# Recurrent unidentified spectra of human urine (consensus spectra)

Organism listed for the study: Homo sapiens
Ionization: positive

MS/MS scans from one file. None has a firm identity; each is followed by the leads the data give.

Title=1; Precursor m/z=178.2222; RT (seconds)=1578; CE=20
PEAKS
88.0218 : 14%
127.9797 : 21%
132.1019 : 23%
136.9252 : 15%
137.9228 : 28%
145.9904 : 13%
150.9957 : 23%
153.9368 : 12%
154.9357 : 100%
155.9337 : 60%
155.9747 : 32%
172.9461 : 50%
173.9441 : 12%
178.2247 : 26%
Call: Unassigned.

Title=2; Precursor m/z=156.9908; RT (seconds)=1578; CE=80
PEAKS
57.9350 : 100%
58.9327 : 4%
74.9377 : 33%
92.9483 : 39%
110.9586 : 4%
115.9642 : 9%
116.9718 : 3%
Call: Likely inorganic or metal-containing ion. (p = 0.80)

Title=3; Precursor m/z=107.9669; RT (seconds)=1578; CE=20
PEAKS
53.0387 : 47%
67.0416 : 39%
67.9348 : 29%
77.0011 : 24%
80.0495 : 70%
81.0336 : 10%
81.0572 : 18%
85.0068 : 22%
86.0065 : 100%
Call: Unassigned.

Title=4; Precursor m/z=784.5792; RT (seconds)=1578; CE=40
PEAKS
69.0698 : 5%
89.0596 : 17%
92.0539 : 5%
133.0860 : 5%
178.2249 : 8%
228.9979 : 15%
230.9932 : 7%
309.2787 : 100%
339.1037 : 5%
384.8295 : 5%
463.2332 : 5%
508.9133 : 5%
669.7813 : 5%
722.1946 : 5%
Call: By mass alone: 133.0860 C6H13O3+, 89.0596 C4H9O2+. Possible markers: 89.0596 (polyethylene glycol unit).

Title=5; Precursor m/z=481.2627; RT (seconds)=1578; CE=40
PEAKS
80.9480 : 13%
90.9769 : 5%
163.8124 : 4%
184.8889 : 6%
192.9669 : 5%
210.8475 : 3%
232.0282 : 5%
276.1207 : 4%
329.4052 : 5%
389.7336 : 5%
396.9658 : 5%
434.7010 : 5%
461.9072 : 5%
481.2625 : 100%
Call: Ion formula C20H42NaO11+; adduct and structure open. This ion alone may not settle the call.

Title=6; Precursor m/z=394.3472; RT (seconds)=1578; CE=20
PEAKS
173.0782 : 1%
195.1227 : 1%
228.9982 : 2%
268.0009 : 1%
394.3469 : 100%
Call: Ion formula C28H44N+; adduct and structure open. A better scan would help confirm this.

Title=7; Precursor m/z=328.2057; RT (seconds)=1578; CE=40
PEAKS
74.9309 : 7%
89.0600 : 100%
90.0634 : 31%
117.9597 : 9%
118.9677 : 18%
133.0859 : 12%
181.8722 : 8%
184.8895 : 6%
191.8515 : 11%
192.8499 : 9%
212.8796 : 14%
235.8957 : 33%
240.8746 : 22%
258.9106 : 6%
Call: Ion formula C14H31O8+; adduct and structure open. What was isolated is the M+1 isotope of that ion.

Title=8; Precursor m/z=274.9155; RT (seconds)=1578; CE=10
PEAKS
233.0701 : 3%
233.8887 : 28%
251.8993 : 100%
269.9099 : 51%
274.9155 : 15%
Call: Likely inorganic or metal-containing ion. (p = 0.80)

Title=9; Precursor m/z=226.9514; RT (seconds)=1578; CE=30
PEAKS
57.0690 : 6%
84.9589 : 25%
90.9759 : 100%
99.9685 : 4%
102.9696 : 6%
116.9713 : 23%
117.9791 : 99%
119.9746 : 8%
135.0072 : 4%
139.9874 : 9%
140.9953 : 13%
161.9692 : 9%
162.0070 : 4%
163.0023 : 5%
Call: Likely inorganic or metal-containing ion. (p = 0.80)

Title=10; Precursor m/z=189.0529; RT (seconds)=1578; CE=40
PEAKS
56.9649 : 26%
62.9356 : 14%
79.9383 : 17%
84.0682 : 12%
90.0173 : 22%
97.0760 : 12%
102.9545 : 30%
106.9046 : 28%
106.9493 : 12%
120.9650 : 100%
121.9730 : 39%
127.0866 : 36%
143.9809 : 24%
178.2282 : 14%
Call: Likely inorganic or metal-containing ion. A better scan would help confirm this. (p = 0.78)

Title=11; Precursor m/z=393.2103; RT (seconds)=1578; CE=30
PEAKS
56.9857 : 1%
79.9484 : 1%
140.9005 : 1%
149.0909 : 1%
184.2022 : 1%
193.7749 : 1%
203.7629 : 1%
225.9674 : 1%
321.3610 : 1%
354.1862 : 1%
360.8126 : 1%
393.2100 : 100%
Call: Ion formula C16H34NaO9+; adduct and structure open. A better scan would help confirm this.

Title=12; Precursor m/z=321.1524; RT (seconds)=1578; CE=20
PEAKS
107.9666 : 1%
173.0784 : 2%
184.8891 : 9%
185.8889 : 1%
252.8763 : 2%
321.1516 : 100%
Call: Ion formula C12H26NaO8+; adduct and structure open. A better scan would help confirm this.

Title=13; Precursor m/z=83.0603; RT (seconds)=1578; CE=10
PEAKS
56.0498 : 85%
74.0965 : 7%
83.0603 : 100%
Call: Tentatively Fomepizole, Cc1cn[nH]c1 (C4H6N2, [M+H]+). (p = 0.56).
Peak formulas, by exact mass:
  56.0498 C3H6N+ loss of HCN
  83.0603 precursor
Chance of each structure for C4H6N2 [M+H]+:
  Fomepizole, Cc1cn[nH]c1 (56%)
  4-methylimidazole, Cc1cnc[nH]1 (8%)
  other (36%)

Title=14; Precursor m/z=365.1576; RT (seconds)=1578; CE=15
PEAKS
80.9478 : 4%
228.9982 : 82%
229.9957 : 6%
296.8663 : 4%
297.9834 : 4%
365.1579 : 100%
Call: Ion formula C14H30KO8+; adduct and structure open. This ion alone may not settle the call.

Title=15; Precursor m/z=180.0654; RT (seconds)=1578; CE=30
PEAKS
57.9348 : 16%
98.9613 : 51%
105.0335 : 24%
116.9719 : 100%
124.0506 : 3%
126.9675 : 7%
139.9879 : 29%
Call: Best ion formula, uncertain: C9H10NO3+. A better scan would help confirm this. Much of the strong signal is not assigned to this ion.

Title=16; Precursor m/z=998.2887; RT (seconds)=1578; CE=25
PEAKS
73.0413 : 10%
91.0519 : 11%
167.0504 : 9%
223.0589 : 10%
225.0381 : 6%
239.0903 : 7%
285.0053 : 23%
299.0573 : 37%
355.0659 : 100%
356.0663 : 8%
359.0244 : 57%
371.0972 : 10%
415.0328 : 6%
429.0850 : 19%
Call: Likely siloxane background ion. (p = 0.95)

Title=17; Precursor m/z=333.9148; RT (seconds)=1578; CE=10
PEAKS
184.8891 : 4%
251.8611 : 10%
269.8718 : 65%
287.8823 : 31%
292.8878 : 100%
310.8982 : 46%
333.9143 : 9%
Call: Likely inorganic or metal-containing ion. (p = 0.80)

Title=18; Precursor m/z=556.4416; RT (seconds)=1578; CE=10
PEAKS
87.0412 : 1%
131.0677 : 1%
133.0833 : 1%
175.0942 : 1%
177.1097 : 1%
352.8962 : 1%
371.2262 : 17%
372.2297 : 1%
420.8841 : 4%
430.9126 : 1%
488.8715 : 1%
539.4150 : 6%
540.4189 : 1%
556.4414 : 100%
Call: Best ion formula, uncertain: C28H62NO9+. This spectrum alone may not be enough to confirm it.

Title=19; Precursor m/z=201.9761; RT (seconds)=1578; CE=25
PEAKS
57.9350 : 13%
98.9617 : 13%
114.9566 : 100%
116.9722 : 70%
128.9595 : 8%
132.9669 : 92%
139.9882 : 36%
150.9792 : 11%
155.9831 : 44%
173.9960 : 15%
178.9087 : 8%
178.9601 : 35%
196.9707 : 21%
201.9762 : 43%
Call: Likely inorganic or metal-containing ion. (p = 0.80)

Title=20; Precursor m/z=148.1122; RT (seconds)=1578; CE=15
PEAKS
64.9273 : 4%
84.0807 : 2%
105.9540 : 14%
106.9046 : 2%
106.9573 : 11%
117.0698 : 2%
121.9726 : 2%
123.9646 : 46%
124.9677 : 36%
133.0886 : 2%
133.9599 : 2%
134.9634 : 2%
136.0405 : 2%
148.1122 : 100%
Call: Best ion formula, uncertain: C10H14N+. This spectrum alone may not be enough to confirm it.

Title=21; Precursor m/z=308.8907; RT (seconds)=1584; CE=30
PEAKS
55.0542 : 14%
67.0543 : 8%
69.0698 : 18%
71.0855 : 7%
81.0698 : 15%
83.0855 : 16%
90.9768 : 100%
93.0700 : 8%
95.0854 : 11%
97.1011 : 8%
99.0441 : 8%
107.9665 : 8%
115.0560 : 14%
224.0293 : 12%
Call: Likely inorganic or metal-containing ion. A better scan would help confirm this. (p = 0.78)

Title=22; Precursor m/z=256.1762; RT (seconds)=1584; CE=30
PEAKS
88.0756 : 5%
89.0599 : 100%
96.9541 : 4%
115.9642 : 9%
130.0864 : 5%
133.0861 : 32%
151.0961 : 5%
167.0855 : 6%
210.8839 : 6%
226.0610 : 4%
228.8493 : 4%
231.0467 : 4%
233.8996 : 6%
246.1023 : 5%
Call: No confident match or formula.

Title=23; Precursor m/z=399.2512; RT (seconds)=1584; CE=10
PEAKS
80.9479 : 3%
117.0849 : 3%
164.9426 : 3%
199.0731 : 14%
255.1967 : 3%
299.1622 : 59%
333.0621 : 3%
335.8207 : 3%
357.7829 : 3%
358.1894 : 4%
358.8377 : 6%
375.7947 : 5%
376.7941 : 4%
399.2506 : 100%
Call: Tentatively Tri(butoxyethyl)phosphate, CCCCOCCOP(=O)(OCCOCCCC)OCCOCCCC or a related isomer (C18H39O7P, [M+H]+). (p = 0.61).
Peak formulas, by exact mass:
  199.0731 C6H16O5P+
  255.1967 C15H27O3+
  299.1622 C12H28O6P+
  399.2506 precursor
Chance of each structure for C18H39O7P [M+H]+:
  Tri(butoxyethyl)phosphate, CCCCOCCOP(=O)(OCCOCCCC)OCCOCCCC (51%)
  tris[1-(2-methylpropoxy)ethyl] phosphate, CC(C)COC(C)OP(=O)(OC(C)OCC(C)C)OC(C)OCC(C)C (3%)
  other (46%)

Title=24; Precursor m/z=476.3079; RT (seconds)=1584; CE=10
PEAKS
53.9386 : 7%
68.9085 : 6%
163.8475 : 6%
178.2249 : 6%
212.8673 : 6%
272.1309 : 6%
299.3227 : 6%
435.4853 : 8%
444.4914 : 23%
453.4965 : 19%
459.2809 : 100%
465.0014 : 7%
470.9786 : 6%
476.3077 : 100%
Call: Tentatively decaethylene glycol, OCCOCCOCCOCCOCCOCCOCCOCCOCCOCCO (C20H42O11, [M+NH4]+). A better scan would help confirm this. (p = 0.69).
Peak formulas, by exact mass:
  459.2809 C20H43O11+ loss of NH3
  476.3077 precursor
Chance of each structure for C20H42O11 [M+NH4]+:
  decaethylene glycol, OCCOCCOCCOCCOCCOCCOCCOCCOCCOCCO (69%)
  other (31%)

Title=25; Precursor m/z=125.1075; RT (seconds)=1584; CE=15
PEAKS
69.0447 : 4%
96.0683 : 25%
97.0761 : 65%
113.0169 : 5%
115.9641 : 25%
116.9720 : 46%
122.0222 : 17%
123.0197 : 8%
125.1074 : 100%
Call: Ion formula C7H13N2+; adduct and structure open.

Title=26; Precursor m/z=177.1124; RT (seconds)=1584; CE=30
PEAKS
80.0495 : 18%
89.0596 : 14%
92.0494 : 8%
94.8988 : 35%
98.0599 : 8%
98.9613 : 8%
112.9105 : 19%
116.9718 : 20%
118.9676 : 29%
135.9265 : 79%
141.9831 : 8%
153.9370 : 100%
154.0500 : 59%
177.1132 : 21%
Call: Ion formula C8H17O4+; adduct and structure open. A better scan would help confirm this. Much of the strong signal is not assigned to this ion.

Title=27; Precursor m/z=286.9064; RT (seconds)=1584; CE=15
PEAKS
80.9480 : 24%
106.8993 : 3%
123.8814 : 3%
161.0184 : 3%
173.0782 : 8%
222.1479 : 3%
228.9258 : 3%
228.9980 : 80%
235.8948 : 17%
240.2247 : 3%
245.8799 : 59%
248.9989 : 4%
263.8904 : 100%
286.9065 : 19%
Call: Likely inorganic or metal-containing ion. (p = 0.65)

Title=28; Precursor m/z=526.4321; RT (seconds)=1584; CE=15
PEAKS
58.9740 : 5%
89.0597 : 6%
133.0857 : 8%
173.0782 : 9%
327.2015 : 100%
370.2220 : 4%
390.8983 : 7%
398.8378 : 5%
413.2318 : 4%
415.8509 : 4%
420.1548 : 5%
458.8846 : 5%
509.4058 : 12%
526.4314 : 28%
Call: Best ion formula, uncertain: C27H60NO8+. This spectrum alone may not be enough to confirm it. (p = 0.71).
Peak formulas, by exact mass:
  327.2015 C14H31O8+
  509.4058 C27H57O8+ loss of NH3
  526.4314 precursor

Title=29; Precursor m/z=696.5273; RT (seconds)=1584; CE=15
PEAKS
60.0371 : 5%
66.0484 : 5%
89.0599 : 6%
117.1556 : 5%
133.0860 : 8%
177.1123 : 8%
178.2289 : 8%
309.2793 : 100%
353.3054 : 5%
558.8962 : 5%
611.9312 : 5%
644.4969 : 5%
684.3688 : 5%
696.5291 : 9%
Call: Tentatively CCCCCCCCC=CCCCCCCCC(=O)OCCOCCOCCOCCOCCOCCOCCOCCOCCO or a related isomer (C36H70O11, [M+NH4]+). A better scan would help confirm this. (p = 0.51).
Peak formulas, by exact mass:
  89.0599 C4H9O2+
  133.0860 C6H13O3+
  177.1123 C8H17O4+
  309.2793 C20H37O2+
  353.3054 C22H41O3+
  696.5291 precursor
Chance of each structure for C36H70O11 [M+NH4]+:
  CCCCCCCCC=CCCCCCCCC(=O)OCCOCCOCCOCCOCCOCCOCCOCCOCCO (51%)
  other (49%)
